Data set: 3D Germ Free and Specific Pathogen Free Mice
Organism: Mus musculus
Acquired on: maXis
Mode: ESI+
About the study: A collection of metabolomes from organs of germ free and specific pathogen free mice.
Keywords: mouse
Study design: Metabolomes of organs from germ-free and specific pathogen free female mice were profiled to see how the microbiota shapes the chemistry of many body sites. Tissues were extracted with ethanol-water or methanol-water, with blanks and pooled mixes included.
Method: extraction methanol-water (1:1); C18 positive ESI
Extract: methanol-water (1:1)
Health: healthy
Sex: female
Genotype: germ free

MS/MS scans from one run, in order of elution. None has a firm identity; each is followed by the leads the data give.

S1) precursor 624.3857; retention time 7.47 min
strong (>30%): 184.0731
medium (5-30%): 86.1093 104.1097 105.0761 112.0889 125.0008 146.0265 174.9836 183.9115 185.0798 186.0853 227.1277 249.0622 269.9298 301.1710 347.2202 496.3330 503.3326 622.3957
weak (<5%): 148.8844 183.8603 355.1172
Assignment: Best ion formula, uncertain: C30H59NO10P+. Estimated probability 0.70.
Peaks:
  125.0008 = C2H6O4P+
  185.0798 = C9H13O4+
  227.1277 = C12H19O4+
  355.1172 = C13H24O9P+
  503.3326 = C23H52O9P+

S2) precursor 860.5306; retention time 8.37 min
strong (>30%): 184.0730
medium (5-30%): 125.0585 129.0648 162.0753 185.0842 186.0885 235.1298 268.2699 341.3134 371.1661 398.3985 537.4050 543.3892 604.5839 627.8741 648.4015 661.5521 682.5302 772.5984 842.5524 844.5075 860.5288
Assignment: Best ion formula, uncertain: C44H79NO13P+. This scan alone may not settle the call. Estimated probability 0.79.
Peaks:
  162.0753 = C6H12NO4+
  186.0885 = C5H17NO4P+
  398.3985 = C25H52NO2+
  537.4050 = C32H58O4P+
  543.3892 = C30H55O8+
  648.4015 = C33H61O10P+•
  860.5288 = C44H79NO13P+ (precursor)

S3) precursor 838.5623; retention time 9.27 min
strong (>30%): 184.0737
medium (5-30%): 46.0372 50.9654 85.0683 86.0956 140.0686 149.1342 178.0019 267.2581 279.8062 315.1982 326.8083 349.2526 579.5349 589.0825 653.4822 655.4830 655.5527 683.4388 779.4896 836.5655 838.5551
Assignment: Best ion formula, uncertain: C46H81NO10P+. This scan alone may not settle the call.

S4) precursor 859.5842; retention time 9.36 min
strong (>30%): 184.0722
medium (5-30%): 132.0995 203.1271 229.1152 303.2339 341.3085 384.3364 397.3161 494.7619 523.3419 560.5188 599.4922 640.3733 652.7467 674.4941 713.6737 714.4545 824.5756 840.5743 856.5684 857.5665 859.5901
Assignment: Best ion formula, uncertain: C46H85NO11P+. What was isolated is the M+1 isotope of that ion. Estimated probability 0.73.

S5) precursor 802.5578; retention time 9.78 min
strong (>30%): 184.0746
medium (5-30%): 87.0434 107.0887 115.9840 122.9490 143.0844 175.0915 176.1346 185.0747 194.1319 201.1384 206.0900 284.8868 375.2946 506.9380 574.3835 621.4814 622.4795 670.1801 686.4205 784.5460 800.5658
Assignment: Best ion formula, uncertain: C43H81NO10P+. This scan alone may not settle the call. Estimated probability 0.81.
Peaks:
  87.0434 = C4H7O2+
  784.5460 = C43H79NO9P+
